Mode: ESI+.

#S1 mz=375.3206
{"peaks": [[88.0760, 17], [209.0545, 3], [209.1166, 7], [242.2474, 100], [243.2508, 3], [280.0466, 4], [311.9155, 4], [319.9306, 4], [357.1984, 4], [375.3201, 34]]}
Formula candidates: C20H43N2O4+ 0.35. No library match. Observed at 13.6 min.

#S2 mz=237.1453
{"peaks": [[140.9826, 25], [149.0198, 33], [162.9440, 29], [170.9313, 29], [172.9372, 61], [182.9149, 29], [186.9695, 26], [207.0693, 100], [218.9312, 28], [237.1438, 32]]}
No confident formula. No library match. Observed at 13.6 min.

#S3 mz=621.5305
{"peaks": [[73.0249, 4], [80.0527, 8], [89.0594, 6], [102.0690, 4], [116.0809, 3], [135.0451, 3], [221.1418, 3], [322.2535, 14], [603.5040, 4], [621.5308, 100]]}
No confident formula. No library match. Observed at 13.8 min.

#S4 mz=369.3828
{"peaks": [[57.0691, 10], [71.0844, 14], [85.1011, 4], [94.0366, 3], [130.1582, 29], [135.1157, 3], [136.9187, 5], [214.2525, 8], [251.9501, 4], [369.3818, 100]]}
Formula candidates: C23H49N2O+ 0.53. Top candidate: [M+H]+ of C23H48N2O. Under C23H49N2O+: fragments: 214.2525 C14H32N+, 135.1157 C10H15+, 130.1582 C8H20N+, 85.1011 C6H13+, 71.0844 C5H11+, 57.0691 C4H9+. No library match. Observed at 13.8 min.

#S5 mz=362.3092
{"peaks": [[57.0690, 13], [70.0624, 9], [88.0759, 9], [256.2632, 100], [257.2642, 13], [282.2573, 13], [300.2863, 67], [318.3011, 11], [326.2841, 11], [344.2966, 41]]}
No confident formula. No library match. Observed at 13.8 min.

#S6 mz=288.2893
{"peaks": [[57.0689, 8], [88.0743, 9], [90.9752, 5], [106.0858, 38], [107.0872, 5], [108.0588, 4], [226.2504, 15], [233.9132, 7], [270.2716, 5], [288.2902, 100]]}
Ion C17H38NO2+, likely [M+H]+ of C17H37NO2; structure open. Observed at 13.9 min.

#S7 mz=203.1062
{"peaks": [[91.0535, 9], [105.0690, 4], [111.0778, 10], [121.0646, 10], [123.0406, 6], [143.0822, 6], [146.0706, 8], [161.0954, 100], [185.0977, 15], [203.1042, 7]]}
Ion formula probably C13H15O2+. A better scan would help confirm this. Observed at 13.9 min.
Annotated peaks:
203.1042 = C13H15O2+ precursor
161.0954 = C11H13O+
121.0646 = C8H9O+
91.0535 = C7H7+

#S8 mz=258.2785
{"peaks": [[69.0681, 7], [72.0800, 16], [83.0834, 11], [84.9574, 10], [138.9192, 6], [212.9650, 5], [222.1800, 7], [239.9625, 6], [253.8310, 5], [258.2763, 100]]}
The ion is C16H36NO+. Observed at 14.0 min.

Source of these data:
Sample origin: Mus musculus
Mass spectrometer: 6545 Q-TOF LC/MS
Sample metadata: material: bronchoalveolar lavage fluid; health: ARDS model; extract: chloroform-methanol-water (1:3:1); treatment: sham (no EV treatment); latitude and longitude as deposited: 40.00 N, 83.02 W
Dataset: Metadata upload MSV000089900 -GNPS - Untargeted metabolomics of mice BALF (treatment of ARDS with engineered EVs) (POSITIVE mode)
Tags: BALF, Mouse, ARDS, Extracellular vesicles
